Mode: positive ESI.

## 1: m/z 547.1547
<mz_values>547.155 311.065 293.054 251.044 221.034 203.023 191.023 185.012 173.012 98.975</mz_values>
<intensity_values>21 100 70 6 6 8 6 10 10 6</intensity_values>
Candidate ion formulas, none certain: C17H33N4O12P2+ (100% of fragment height). Retention 18 s.

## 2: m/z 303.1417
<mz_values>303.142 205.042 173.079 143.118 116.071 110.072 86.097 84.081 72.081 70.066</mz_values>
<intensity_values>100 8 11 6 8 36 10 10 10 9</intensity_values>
Candidate ion formulas, none certain: C10H19N6O5+ (88% of fragment height). If right, neutral C10H18N6O5, [M+H]+. Assuming C10H19N6O5+: fragments: 143.118 C7H15N2O+, 116.071 C5H10NO2+, 110.072 C5H8N3+, 86.097 C5H12N+, 84.081 C5H10N+, 72.081 C4H10N+, 70.066 C4H8N+. Retention 26 s.

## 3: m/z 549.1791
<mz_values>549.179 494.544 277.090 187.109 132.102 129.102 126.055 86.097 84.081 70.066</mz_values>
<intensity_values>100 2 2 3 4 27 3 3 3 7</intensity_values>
Fragments with one fitting formula: 132.102 C6H14NO2+, 129.102 C6H13N2O+, 86.097 C5H12N+, 84.081 C5H10N+, 70.066 C4H8N+. Candidate ion formulas, none certain: C19H29N6O13+ (80% of fragment height). Retention 27 s.

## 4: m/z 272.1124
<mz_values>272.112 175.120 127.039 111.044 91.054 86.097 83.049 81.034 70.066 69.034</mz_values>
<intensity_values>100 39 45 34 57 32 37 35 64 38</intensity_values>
Tentative composition C12H18NO6+. (p = 0.53). Retention 29 s.
Peak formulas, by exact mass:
  69.034 C4H5O+
  70.066 C4H8N+
  81.034 C5H5O+
  83.049 C5H7O+
  86.097 C5H12N+
  91.054 C7H7+
  111.044 C6H7O2+
  127.039 C6H7O3+
  272.112 C12H18NO6+ (precursor)

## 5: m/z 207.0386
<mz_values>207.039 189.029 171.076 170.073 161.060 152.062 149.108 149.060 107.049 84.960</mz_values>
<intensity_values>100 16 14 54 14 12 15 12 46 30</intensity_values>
Reads as calcium adduct ion (CaC9H13NS+). (p = 0.56). Retention 36 s.

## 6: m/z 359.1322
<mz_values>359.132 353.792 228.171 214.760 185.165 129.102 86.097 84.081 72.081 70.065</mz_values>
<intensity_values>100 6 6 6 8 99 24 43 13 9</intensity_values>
Fragments with one fitting formula: 129.102 C6H13N2O+, 86.097 C5H12N+, 84.081 C5H10N+, 72.081 C4H10N+, 70.065 C4H8N+. Candidate ion formulas, none certain: C20H21ClFN2O+ (65% of fragment height). Retention 39 s.

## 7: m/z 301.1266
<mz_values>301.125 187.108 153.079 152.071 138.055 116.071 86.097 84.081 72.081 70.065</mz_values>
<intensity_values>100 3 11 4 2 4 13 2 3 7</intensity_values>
Fragments with one fitting formula: 152.071 C8H10NO2+, 116.071 C5H10NO2+, 86.097 C5H12N+, 84.081 C5H10N+, 72.081 C4H10N+, 70.065 C4H8N+. Retention 45 s.

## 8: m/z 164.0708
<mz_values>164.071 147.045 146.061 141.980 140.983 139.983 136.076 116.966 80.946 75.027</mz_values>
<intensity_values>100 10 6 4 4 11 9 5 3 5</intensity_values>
Tentative composition C9H10NO2+. Retention 77 s.

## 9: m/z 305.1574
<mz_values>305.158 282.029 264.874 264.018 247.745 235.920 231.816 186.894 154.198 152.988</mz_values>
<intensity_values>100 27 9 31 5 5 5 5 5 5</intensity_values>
The ion is C12H26NaO7+. This ion alone may not settle the call. Retention 102 s.

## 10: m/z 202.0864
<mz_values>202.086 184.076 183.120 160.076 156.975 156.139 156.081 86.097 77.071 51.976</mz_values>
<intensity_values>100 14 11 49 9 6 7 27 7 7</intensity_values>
Ion C12H12NO2+, likely [M+H]+ of C12H11NO2; structure open. Retention 114 s.

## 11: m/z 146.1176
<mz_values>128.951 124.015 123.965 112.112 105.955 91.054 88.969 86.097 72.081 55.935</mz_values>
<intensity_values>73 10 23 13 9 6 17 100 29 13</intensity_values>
The ion is C7H16NO2+. Retention 121 s.

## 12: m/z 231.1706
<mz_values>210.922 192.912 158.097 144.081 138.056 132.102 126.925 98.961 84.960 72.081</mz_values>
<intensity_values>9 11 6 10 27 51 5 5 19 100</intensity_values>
Ion C11H23N2O3+, likely [M+H]+ of C11H22N2O3; structure open. The call may need more than this one scan. (p = 0.70). Retention 122 s.
Peak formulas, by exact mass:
  72.081 C4H10N+
  132.102 C6H14NO2+ (loss of C5H9NO)

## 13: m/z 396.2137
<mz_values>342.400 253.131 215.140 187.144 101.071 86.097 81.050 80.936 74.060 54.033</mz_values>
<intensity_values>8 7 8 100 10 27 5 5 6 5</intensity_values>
Ion C19H30N3O6+, likely [M+H]+ of C19H29N3O6; structure open. Class: Polypeptides. (p = 0.97). Retention 133 s.
Peak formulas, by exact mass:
  54.033 C3H4N+
  74.060 C3H8NO+
  86.097 C5H12N+
  101.071 C4H9N2O+
  187.144 C9H19N2O2+
  215.140 C10H19N2O3+
Chance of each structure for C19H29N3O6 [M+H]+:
  7% Thr-Ile-Tyr, CCC(C)C(NC(=O)C(N)C(C)O)C(=O)NC(Cc1ccc(O)cc1)C(=O)O
  4% Thr-Leu-Tyr, CC(C)CC(NC(=O)C(N)C(C)O)C(=O)NC(Cc1ccc(O)cc1)C(=O)O
  89% other

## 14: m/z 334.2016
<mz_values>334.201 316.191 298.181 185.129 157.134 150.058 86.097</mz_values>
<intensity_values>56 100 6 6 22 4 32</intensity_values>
Likely Drotebanol, COc1ccc2c(c1OC)C13CCN(C)C(C2)C1(O)CCC(O)C3 (C19H27NO4, [M+H]+). Class: Phenanthrenes and derivatives. (p = 0.71). Retention 134 s.
Peak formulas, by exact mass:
  86.097 C5H12N+
  298.181 C19H24NO2+ (loss of 2 H2O)
  316.191 C19H26NO3+ (loss of H2O)
  334.201 C19H28NO4+ (precursor)
Chance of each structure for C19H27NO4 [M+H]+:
  71% Drotebanol, COc1ccc2c(c1OC)C13CCN(C)C(C2)C1(O)CCC(O)C3
  29% other

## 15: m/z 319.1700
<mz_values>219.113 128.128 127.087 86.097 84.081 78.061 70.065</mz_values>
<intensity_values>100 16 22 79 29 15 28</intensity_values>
Fragments with one fitting formula: 127.087 C6H11N2O+, 86.097 C5H12N+, 84.081 C5H10N+, 70.065 C4H8N+. Retention 134 s.

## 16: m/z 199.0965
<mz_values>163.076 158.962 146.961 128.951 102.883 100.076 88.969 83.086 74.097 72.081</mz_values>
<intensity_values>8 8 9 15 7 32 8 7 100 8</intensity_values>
Tentative composition C10H15O4+. This ion alone may not settle the call. Much of the strong signal is not assigned to this ion. Retention 135 s.

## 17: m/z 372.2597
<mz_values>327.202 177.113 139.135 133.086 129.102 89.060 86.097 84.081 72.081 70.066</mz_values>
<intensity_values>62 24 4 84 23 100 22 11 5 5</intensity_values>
Tentative composition C16H38NO8+. (p = 0.87). Retention 136 s.
Peak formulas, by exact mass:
  89.060 C4H9O2+
  133.086 C6H13O3+
  177.113 C8H17O4+
  327.202 C14H31O8+ (loss of C2H7N)

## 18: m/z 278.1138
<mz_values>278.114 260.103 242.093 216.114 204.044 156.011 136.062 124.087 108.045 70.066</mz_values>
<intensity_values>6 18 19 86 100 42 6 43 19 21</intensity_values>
The ion is C13H16N3O4+. A better scan would help confirm this. (p = 0.97). Retention 139 s.
Peak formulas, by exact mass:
  70.066 C4H8N+
  108.045 C6H6NO+
  124.087 C6H10N3+
  216.114 C12H14N3O+ (loss of CH2O3)
  242.093 C13H12N3O2+ (loss of 2 H2O)
  260.103 C13H14N3O3+ (loss of H2O)
  278.114 C13H16N3O4+ (precursor)

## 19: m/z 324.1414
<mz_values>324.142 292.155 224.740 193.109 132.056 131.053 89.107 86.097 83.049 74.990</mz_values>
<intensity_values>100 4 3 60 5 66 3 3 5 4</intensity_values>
Fragments with one fitting formula: 86.097 C5H12N+, 83.049 C5H7O+. Retention 142 s.

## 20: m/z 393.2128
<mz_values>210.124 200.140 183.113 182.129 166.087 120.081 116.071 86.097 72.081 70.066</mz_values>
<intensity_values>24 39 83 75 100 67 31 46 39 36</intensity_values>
[M+H]+ of C19H28N4O5; a weak lead is Leu-Asn-Phe, CC(C)CC(N)C(=O)NC(CC(N)=O)C(=O)NC(Cc1ccccc1)C(=O)O or something close to it. A better scan would help confirm this. (p = 0.51). Retention 143 s.
Peak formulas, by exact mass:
  70.066 C4H8N+
  72.081 C4H10N+
  86.097 C5H12N+
  116.071 C5H10NO2+
  120.081 C8H10N+
  166.087 C9H12NO2+
  182.129 C9H16N3O+
  183.113 C9H15N2O2+
  200.140 C9H18N3O2+
  210.124 C10H16N3O2+

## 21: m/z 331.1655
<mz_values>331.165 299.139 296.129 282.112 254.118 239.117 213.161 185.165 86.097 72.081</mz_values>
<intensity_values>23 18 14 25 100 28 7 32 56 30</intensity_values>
Ion C18H23N2O4+, likely [M+H]+ of C18H22N2O4; structure open. A better scan would help confirm this. (p = 0.75). Retention 146 s.
Peak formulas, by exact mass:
  72.081 C4H10N+
  86.097 C5H12N+
  239.117 C15H15N2O+ (loss of C3H8O3)
  254.118 C16H16NO2+ (loss of C2H7NO2)
  282.112 C17H16NO3+ (loss of CH7NO)
  296.129 C18H18NO3+ (loss of H2O + NH3)
  299.139 C17H19N2O3+ (loss of CH4O)
  331.165 C18H23N2O4+ (precursor)

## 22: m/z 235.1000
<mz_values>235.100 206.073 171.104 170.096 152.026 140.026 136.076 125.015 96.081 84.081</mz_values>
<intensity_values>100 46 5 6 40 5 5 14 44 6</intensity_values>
Candidate ion formulas, none certain: C13H16ClN2+ (82% of fragment height). If right, neutral C13H15ClN2, [M+H]+. Assuming C13H16ClN2+: peaks explained: 206.073 C12H13ClN+, 170.096 C12H12N+, 152.026 C8H7ClN+, 140.026 C7H7ClN+, 125.015 C7H6Cl+, 96.081 C6H10N+, 84.081 C5H10N+. Retention 149 s.

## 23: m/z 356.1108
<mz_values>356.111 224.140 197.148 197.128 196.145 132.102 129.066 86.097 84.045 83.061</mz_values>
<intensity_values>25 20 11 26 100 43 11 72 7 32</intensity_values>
Fragments with one fitting formula: 132.102 C6H14NO2+, 129.066 C5H9N2O2+, 86.097 C5H12N+, 84.045 C4H6NO+, 83.061 C4H7N2+. Retention 152 s.

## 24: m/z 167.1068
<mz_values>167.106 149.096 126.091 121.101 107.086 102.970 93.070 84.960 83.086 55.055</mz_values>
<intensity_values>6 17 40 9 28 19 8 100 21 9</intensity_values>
The ion is C10H15O2+. Much of the strong signal is not assigned to this ion. Retention 154 s.

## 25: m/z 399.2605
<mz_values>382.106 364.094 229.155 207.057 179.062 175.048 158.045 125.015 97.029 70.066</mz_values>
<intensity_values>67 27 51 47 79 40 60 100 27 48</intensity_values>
The ion is C19H35N4O5+. A better scan would help confirm this. Retention 154 s.

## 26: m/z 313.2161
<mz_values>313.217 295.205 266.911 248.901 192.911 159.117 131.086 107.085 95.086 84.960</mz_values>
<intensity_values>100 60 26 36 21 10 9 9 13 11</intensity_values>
The ion is C21H29O2+. Retention 156 s.

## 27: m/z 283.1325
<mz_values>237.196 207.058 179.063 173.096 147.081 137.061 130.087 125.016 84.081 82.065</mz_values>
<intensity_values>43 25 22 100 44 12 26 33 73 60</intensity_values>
Fragments with one fitting formula: 137.061 C8H9O2+, 130.087 C6H12NO2+, 84.081 C5H10N+, 82.065 C5H8N+. Retention 158 s.

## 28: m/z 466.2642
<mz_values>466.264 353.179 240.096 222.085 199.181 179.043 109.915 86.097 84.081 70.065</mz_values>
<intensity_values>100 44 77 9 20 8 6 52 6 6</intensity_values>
Fragments with one fitting formula: 86.097 C5H12N+, 84.081 C5H10N+, 70.065 C4H8N+. Retention 159 s.

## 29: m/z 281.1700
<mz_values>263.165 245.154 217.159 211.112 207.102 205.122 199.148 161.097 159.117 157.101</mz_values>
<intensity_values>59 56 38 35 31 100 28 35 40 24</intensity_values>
Fragments with one fitting formula: 159.117 C12H15+. Retention 170 s.

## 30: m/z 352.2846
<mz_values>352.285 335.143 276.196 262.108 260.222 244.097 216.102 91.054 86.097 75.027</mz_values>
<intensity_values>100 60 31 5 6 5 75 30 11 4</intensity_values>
Tentative composition C21H38NO3+. A better scan would help confirm this. Much of the strong signal is not assigned to this ion. Retention 171 s.

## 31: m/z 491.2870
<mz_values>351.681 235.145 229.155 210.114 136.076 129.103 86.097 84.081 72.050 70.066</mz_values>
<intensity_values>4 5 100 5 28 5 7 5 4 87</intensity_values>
Ion C25H39N4O6+, likely [M+H]+ of C25H38N4O6; structure open. (p = 0.85). Retention 173 s.
Peak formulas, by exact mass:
  70.066 C4H8N+
  84.081 C5H10N+
  86.097 C5H12N+
  129.103 C6H13N2O+
  136.076 C8H10NO+
  229.155 C11H21N2O3+
  235.145 C13H19N2O2+
Chance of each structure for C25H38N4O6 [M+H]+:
  18% tyrosyl-l-valyl-l-prolyl-l-leucine, CC(C)CC(NC(=O)C1CCCN1C(=O)C(NC(=O)C(N)Cc1ccc(O)cc1)C(C)C)C(=O)O
  3% CCC(C)C(NC(=O)C1CCCN1C(=O)C(NC(=O)C(N)Cc1ccc(O)cc1)C(C)C)C(=O)O (in silico)
  79% other

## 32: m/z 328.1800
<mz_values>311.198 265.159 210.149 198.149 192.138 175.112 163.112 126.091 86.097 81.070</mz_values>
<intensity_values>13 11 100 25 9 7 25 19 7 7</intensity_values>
Fragments with one fitting formula: 163.112 C11H15O+, 86.097 C5H12N+, 81.070 C6H9+. Retention 176 s.

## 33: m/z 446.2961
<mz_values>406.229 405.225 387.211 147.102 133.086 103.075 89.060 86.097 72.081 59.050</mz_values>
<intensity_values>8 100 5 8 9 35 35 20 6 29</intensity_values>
Tentative composition C19H44NO10+. The call may need more than this one scan. (p = 0.53). Retention 176 s.
Peak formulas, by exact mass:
  59.050 C3H7O+
  89.060 C4H9O2+
  103.075 C5H11O2+
  133.086 C6H13O3+
  147.102 C7H15O3+
Chance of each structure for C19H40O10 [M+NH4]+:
  18% nonaethylene glycol monomethyl ether, COCCOCCOCCOCCOCCOCCOCCOCCOCCO
  82% other

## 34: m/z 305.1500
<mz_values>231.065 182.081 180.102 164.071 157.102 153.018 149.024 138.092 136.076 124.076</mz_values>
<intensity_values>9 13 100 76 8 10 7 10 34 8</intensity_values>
Tentative composition C16H21N2O4+. A better scan would help confirm this. (p = 0.71). Retention 180 s.
Peak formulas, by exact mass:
  124.076 C7H10NO+
  136.076 C8H10NO+
  138.092 C8H12NO+
  149.024 C8H5O3+
  153.018 C7H5O4+
  157.102 C12H13+
  164.071 C9H10NO2+
  180.102 C10H14NO2+
  182.081 C9H12NO3+
  231.065 C13H11O4+ (loss of C3H10N2)

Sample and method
Sample origin: Rattus norvegicus
Instrument: Q Exactive
Preparation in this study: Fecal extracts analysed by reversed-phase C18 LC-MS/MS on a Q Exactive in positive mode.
Setting: chronic disruption of rhythms
Treatment: prebiotic diet
Material: feces
Data set: ONR Primary - Rat - fecal
